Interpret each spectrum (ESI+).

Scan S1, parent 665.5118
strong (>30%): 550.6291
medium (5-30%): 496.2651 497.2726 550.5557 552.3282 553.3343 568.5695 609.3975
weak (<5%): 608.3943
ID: The ion is C41H70NaO5+. Another ion of the same compound would help confirm this. Much of the strong signal is not assigned to this ion. Retention 7.6 min.

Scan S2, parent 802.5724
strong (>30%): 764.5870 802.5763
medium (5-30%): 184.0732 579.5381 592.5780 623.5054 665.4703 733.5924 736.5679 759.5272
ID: The ion is C45H82NNaO7P+. Another ion of the same compound would help confirm this. Retention 7.6 min.

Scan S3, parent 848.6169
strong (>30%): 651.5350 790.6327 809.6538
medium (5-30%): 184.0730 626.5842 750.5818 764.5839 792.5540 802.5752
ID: Losses from the precursor: C2H6O to 802.5752, C4H8 to 792.5540. Assigned ions: 802.5752 C47H81NO7P+, 792.5540 C45H79NO8P+, 750.5818 C44H81NO6P+, 184.0730 C5H15NO4P+. Ion formula probably C49H87NO8P+. Retention 7.6 min.

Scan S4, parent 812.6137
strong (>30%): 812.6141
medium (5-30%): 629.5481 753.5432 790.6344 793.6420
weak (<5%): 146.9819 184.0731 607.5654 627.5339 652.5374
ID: Losses from the precursor: C3H9N to 753.5432. The ion is C44H88NNaO8P+. Retention 7.6 min.

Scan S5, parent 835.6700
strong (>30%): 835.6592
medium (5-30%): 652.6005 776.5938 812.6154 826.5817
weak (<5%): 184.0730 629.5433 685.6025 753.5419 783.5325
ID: Losses from the precursor: C3H9N to 776.5938. The ion is C47H93N2NaO6P+. Retention 7.7 min.

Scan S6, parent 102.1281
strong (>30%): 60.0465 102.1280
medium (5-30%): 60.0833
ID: Ion formula probably C6H16N+. Retention 7.7 min.

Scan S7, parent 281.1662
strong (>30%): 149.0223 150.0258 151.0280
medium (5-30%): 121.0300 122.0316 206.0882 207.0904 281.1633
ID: Ion formula probably C16H23O4+. The selected precursor is its M+2 isotope peak. Retention 7.7 min.

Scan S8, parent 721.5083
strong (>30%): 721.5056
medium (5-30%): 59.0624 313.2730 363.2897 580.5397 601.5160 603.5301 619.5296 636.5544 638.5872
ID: Ion formula probably C44H70N2O4P+. Another ion of the same compound would help confirm this. Retention 7.7 min.

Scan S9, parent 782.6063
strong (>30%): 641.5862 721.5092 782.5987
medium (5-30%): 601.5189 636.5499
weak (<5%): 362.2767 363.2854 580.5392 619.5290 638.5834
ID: Losses from the precursor: C2H8NO4P to 641.5862, C6H10O4 to 636.5499. No confident formula. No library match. Retention 7.7 min.

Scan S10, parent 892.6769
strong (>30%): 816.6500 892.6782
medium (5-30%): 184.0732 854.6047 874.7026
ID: Peaks explained: 816.6500 C46H91NO8P+, 184.0732 C5H15NO4P+. Probably PC 44:5, C52H94NO8P, as [M+H]+. Retention 7.7 min.

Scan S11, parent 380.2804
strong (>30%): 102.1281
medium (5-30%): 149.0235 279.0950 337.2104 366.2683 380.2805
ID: Fragments with one fitting formula: 102.1281 C6H16N+. Formula candidates: C22H38NO4+ (score 0.42, explains 44%). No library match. Retention 7.7 min.

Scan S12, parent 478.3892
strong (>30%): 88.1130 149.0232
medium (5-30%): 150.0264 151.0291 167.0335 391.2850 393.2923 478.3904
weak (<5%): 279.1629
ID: Assigned ions: 391.2850 C24H39O4+, 167.0335 C8H7O4+, 149.0232 C8H5O3+, 88.1130 C5H14N+. Ion formula probably C29H52NO4+. Retention 7.7 min.

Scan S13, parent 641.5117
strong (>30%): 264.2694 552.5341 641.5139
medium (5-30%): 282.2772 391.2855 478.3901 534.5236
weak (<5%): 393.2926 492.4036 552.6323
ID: The ion is C39H70NaO5+. Another ion of the same compound would help confirm this. Much of the strong signal is not assigned to this ion. Retention 7.7 min.

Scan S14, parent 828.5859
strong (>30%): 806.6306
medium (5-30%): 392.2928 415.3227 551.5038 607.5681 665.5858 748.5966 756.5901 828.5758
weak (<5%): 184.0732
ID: Ion formula probably C47H84NNaO7P+. Another ion of the same compound would help confirm this. Much of the strong signal is not assigned to this ion. Retention 7.8 min.

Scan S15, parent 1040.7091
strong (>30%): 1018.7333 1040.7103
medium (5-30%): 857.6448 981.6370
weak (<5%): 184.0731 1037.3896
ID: Losses from the precursor: C3H9N to 981.6370. The ion is C62H100NNaO8P+. Retention 7.8 min.

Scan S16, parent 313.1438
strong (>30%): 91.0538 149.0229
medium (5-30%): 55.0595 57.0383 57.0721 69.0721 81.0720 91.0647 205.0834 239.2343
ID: [M+H]+ of C19H20O4; probably Benzyl butyl phthalate, CCCCOC(=O)c1ccccc1C(=O)OCc1ccccc1 or a near isomer. A better scan would help confirm this. Retention 7.8 min.
Chance of each structure for C19H20O4 [M+H]+: 35% Benzyl butyl phthalate, CCCCOC(=O)c1ccccc1C(=O)OCc1ccccc1; 6% 1-O-butyl 2-O-(3-methylphenyl) benzene-1,2-dicarboxylate, CCCCOC(=O)c1ccccc1C(=O)Oc1cccc(C)c1; 3% 1-O-butyl 2-O-(2-methylphenyl) benzene-1,2-dicarboxylate, CCCCOC(=O)c1ccccc1C(=O)Oc1ccccc1C; 56% other

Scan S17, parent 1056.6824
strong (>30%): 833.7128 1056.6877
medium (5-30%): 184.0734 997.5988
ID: Ion formula probably C62H100KNO8P+. Another ion of the same compound would help confirm this. Retention 7.9 min.

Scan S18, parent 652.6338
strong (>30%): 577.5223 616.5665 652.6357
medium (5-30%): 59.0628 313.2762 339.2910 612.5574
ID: Likely inorganic or metal-containing ion. Retention 8.0 min.

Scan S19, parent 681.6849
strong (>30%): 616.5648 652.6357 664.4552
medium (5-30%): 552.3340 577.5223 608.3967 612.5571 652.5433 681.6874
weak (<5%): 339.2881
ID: Likely inorganic or metal-containing ion. A better scan would help confirm this. Retention 8.0 min.

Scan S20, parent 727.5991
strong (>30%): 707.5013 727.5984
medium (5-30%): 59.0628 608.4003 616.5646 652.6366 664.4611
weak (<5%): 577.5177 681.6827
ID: The ion is C45H79N2O5+. Another ion of the same compound would help confirm this. Much of the strong signal is not assigned to this ion. Retention 8.0 min.

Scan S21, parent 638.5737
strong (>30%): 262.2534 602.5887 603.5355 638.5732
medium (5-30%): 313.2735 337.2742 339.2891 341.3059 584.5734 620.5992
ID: Losses from the precursor: H2O + NH3 to 603.5355. Main product ions: 603.5355 C39H71O4+, 341.3059 C21H41O3+, 339.2891 C21H39O3+, 337.2742 C21H37O3+, 313.2735 C19H37O3+, 262.2534 C18H32N+. The ion is C39H76NO5+. Retention 8.0 min.

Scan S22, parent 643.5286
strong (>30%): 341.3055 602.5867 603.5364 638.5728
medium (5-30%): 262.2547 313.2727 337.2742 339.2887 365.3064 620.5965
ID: Assigned ions: 603.5364 C39H71O4+, 341.3055 C21H41O3+, 337.2742 C21H37O3+, 313.2727 C19H37O3+. C39H72NaO5+; most likely C39H72O5 as [M+Na]+. No structure assigned. Retention 8.0 min.

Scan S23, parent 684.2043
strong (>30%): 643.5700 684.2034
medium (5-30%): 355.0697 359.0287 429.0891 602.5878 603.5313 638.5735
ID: Likely siloxane background ion. A better scan would help confirm this. Retention 8.0 min.

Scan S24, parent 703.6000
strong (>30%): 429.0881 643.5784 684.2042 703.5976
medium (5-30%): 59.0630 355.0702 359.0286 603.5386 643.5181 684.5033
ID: Losses from the precursor: C2H4O2 to 643.5784. The ion is C43H79N2O5+. Another ion of the same compound would help confirm this. Much of the strong signal is not assigned to this ion. Retention 8.0 min.

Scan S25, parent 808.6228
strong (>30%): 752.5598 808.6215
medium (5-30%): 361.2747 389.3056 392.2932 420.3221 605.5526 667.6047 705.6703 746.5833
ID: Losses from the precursor: C4H8 to 752.5598, C2H8NO4P to 667.6047. Main product ions: 752.5598 C43H79NO7P+, 746.5833 C45H81NO5P+, 389.3056 C25H41O3+. Ion formula probably C47H87NO7P+. Likely class: Glycerophospholipids. Retention 8.1 min.

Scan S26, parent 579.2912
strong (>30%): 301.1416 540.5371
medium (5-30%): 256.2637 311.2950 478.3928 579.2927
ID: The ion is C32H44NaO8+. A better scan would help confirm this. Retention 8.1 min.

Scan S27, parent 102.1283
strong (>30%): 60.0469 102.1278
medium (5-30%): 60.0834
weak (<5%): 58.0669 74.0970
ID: Ion formula probably C6H16N+. Retention 8.1 min.

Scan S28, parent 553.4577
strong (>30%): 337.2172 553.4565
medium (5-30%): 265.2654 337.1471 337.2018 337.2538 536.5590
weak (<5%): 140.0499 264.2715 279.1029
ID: The ion is C35H62NaO3+. Another ion of the same compound would help confirm this. Retention 8.2 min.

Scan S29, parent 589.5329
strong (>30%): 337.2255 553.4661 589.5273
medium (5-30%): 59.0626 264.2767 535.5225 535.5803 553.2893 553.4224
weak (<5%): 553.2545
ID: Ion formula probably C37H69N2O3+. Another ion of the same compound would help confirm this. Much of the strong signal is not assigned to this ion. Retention 8.2 min.

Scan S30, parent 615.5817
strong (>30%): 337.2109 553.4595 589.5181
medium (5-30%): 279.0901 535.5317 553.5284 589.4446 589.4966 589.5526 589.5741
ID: Ion formula probably C38H76N2NaO2+. Another ion of the same compound would help confirm this. Retention 8.2 min.

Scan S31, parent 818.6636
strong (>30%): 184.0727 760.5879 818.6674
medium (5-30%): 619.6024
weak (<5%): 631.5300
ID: Peaks explained: 760.5879 C42H83NO8P+, 184.0727 C5H15NO4P+. Tentatively the lipid PC 38:0 (C46H92NO8P, [M+H]+). Retention 8.2 min.

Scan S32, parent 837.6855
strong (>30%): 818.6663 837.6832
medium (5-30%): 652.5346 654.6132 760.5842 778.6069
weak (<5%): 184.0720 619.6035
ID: C47H95N2NaO6P+; most likely C47H95N2O6P as [M+Na]+. No structure assigned. Retention 8.2 min.

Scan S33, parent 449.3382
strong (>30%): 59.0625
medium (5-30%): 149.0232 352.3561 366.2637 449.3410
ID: Ion formula probably C24H50O5P+. May be an in-source fragment. Much of the strong signal is not assigned to this ion. Retention 8.2 min.

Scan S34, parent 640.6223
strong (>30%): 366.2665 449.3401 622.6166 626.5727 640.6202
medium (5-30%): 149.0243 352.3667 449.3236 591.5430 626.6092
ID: The ion is C40H82NO4+. A better scan would help confirm this. Much of the strong signal is not assigned to this ion. Retention 8.2 min.

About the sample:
Sample origin: Mus musculus
Sample: time: 1 year old; genotype: wild type; material: retinal tissue
Study: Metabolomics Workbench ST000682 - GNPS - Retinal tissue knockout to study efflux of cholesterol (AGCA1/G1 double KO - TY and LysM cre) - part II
Tags: Metabolomics Workbench, ST000682, MS analysis
